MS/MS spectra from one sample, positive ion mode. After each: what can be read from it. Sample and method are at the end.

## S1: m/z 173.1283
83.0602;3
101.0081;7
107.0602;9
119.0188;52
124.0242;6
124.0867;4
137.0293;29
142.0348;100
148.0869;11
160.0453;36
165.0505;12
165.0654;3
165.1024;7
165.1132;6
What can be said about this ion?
Best ion formula, uncertain: C8H17N2O2+. Much of the strong signal is not assigned to this ion.

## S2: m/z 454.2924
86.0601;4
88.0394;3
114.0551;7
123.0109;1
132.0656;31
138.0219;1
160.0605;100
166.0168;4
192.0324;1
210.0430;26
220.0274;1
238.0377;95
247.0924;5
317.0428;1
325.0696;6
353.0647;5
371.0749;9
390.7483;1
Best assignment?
Small ions: 132.0656 C5H10NO3+, 114.0551 C5H8NO2+.

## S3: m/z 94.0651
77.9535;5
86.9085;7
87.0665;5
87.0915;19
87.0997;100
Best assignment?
Best ion formula, uncertain: C6H8N+. Much of the strong signal is not assigned to this ion.
